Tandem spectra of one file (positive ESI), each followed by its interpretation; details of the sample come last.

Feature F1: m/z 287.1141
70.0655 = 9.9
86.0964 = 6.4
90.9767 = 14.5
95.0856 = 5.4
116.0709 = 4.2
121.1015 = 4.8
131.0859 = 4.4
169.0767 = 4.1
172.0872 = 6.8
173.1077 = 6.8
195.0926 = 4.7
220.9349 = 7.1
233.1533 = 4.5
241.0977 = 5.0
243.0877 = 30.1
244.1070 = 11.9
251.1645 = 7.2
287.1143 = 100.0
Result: Likely 10-(2-hydroxyethyl)-7,8-dimethylbenzo[g]pteridine-2,4-dione, Cc1cc2nc3c(=O)[nH]c(=O)nc-3n(CCO)c2cc1C (C14H14N4O3, [M+H]+). Estimated probability 0.70. It comes off at 2.6 min.
Candidates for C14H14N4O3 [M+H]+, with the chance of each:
- 10-(2-hydroxyethyl)-7,8-dimethylbenzo[g]pteridine-2,4-dione, Cc1cc2nc3c(=O)[nH]c(=O)nc-3n(CCO)c2cc1C (70%)
- other (30%)
Fragment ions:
- 70.0655 = C4H8N+
- 95.0856 = C7H11+
- 116.0709 = C5H10NO2+
- 131.0859 = C10H11+
- 169.0767 = C11H9N2+
- 172.0872 = C10H10N3+
- 173.1077 = C11H13N2+
- 195.0926 = C13H11N2+ (CH4N2O3 lost)
- 243.0877 = C12H11N4O2+ (C2H4O lost)
- 287.1143 = C14H15N4O3+ (precursor)

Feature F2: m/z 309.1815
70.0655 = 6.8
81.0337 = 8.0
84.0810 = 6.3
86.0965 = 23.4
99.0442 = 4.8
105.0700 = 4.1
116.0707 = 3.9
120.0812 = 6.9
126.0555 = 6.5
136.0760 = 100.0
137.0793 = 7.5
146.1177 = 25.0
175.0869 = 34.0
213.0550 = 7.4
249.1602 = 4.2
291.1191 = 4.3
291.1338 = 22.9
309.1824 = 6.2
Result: C16H25N2O4+; most likely C16H24N2O4 as [M+H]+. No structure assigned. Class: Carboxylic acids and derivatives. A better scan would help confirm this. Estimated probability 0.86. It comes off at 2.7 min.
Candidates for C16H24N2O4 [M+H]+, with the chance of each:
- COC(=O)C(CC(C)C)NC(=O)C(N)Cc1ccc(O)cc1 (in silico) (8%)
- CCC(C)C(NC(=O)C(N)Cc1ccc(O)cc1)C(=O)OC (in silico) (6%)
- other (86%)
Fragment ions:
- 70.0655 = C4H8N+
- 81.0337 = C5H5O+
- 84.0810 = C5H10N+
- 86.0965 = C5H12N+
- 99.0442 = C5H7O2+
- 105.0700 = C8H9+
- 120.0812 = C8H10N+
- 126.0555 = C6H8NO2+
- 136.0760 = C8H10NO+
- 146.1177 = C7H16NO2+
- 175.0869 = C10H11N2O+
- 249.1602 = C14H21N2O2+ (C2H4O2 lost)
- 309.1824 = C16H25N2O4+ (precursor)

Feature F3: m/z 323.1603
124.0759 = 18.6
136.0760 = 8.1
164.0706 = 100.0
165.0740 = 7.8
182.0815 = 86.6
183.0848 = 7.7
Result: Best ion formula, uncertain: C16H23N2O5+. Estimated probability 0.51. It comes off at 2.7 min.
Fragment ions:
- 124.0759 = C7H10NO+
- 136.0760 = C8H10NO+
- 164.0706 = C9H10NO2+
- 182.0815 = C9H12NO3+

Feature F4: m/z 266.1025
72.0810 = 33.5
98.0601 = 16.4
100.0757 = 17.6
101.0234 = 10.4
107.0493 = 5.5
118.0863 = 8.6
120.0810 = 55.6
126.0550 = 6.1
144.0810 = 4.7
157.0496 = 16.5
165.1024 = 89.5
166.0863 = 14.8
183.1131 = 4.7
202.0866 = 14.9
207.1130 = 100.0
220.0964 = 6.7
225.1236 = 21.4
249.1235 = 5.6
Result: Composition C13H16NO5+; not identified further. Some main peaks are unassigned, so the spectrum may be mixed. It comes off at 2.7 min.

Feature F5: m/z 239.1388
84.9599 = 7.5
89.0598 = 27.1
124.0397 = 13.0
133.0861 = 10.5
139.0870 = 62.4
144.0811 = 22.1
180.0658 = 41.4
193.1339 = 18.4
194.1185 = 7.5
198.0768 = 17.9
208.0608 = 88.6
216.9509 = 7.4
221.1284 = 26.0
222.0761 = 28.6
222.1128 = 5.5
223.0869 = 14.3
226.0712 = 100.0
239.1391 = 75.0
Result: Best ion formula, uncertain: C12H19N2O3+. It comes off at 2.6 min.

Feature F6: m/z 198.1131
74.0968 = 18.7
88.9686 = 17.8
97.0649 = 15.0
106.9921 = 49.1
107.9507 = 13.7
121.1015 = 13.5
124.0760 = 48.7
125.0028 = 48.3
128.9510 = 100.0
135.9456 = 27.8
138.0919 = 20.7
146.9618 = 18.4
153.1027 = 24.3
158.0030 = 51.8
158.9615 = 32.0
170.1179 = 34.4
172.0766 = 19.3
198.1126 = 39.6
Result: Best ion formula, uncertain: C10H16NO3+. A better scan would help confirm this. Some main peaks are unassigned, so the spectrum may be mixed. It comes off at 2.8 min.

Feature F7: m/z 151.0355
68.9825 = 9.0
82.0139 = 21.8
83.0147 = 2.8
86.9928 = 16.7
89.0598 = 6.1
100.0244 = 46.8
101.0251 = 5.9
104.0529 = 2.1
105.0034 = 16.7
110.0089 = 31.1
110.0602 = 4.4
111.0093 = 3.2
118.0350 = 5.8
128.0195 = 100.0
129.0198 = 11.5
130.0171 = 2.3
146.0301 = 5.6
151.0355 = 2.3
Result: Likely magnesium adduct ion: MgC5H7N2O2+. Estimated probability 0.79. It comes off at 2.7 min.

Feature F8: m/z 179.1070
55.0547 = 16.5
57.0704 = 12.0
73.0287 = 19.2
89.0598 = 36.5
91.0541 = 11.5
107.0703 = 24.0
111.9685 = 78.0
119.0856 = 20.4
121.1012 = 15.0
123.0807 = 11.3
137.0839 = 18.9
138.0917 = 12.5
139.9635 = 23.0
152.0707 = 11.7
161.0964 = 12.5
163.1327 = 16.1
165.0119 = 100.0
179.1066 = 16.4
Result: C11H15O2+; most likely C11H14O2 as [M+H]+. No structure assigned. It comes off at 2.7 min.

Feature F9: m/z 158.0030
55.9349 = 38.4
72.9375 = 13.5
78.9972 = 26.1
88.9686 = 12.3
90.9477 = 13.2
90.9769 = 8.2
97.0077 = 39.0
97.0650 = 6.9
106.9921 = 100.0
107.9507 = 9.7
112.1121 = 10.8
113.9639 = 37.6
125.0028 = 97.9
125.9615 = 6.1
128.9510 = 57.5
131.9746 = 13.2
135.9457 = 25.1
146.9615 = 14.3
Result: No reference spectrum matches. No confident formula. It comes off at 2.7 min.

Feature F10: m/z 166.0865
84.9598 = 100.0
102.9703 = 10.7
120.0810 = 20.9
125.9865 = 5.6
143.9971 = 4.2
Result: Composition C9H12NO2+; not identified further. Possibly formed in the source. Some main peaks are unassigned, so the spectrum may be mixed. It comes off at 2.7 min.

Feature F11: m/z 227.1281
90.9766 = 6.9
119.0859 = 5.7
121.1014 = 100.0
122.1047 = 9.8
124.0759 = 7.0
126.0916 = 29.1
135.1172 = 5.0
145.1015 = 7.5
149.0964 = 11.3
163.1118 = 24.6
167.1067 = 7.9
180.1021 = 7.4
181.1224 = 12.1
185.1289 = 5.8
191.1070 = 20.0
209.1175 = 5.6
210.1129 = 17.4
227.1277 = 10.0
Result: C12H19O4+; most likely C12H18O4 as [M+H]+. No structure assigned. Estimated probability 0.88. It comes off at 2.7 min.
Fragment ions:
- 119.0859 = C9H11+
- 121.1014 = C9H13+
- 135.1172 = C10H15+ (C2H4O4 lost)
- 145.1015 = C11H13+ (CH6O4 lost)
- 149.0964 = C10H13O+ (C2H6O3 lost)
- 163.1118 = C11H15O+ (CH2O2 + H2O lost)
- 167.1067 = C10H15O2+ (C2H4O2 lost)
- 181.1224 = C11H17O2+ (CH2O2 lost)
- 191.1070 = C12H15O2+ (2 H2O lost)
- 209.1175 = C12H17O3+ (H2O lost)
- 227.1277 = C12H19O4+ (precursor)

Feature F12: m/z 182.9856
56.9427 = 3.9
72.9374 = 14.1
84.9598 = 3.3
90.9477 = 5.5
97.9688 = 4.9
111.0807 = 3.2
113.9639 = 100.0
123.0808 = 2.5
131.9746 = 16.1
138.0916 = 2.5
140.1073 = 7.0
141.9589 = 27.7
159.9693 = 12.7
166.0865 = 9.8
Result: Reads as inorganic or metal-containing ion. Estimated probability 0.80. It comes off at 2.6 min.

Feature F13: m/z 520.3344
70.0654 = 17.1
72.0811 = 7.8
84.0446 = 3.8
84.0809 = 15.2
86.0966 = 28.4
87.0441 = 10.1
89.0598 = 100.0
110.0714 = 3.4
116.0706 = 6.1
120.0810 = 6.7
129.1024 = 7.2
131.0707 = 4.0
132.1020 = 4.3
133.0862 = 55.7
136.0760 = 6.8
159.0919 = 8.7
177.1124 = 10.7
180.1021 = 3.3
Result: Best ion formula, uncertain: C22H50NO12+. Class: Organooxygen compounds. Estimated probability 0.81. It comes off at 2.7 min.
Fragment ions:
- 87.0441 = C4H7O2+
- 89.0598 = C4H9O2+
- 131.0707 = C6H11O3+
- 133.0862 = C6H13O3+
- 177.1124 = C8H17O4+

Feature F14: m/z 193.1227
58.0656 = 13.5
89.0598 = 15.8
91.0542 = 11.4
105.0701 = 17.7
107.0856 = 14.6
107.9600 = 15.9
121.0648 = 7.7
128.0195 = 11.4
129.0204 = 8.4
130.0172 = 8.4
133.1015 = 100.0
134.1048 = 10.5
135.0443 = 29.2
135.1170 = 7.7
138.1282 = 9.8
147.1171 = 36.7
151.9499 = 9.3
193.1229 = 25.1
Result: C12H17O2+; most likely C12H16O2 as [M+H]+. No structure assigned. Estimated probability 0.80. It comes off at 2.7 min.
Fragment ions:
- 91.0542 = C7H7+
- 105.0701 = C8H9+ (C4H8O2 lost)
- 107.0856 = C8H11+ (C4H6O2 lost)
- 121.0648 = C8H9O+ (C4H8O lost)
- 133.1015 = C10H13+ (C2H4O2 lost)
- 135.0443 = C8H7O2+ (C4H10 lost)
- 135.1170 = C10H15+ (C2H2O2 lost)
- 147.1171 = C11H15+ (CH2O2 lost)
- 193.1229 = C12H17O2+ (precursor)

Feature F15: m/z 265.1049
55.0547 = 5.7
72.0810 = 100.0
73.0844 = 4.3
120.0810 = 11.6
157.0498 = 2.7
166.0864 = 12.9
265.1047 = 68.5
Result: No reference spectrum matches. No confident formula. By mass alone: 120.0810 C8H10N+, 72.0810 C4H10N+, 55.0547 C4H7+. It comes off at 2.7 min.

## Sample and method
Species: Homo sapiens
Instrument: Q Exactive
Study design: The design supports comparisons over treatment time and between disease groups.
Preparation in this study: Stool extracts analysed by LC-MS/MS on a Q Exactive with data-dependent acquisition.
This injection: clinical group: inflammatory bowel disease; time: week 2; material: feces
Title: Untargeted Metabolomics Samples UCSD
MassIVE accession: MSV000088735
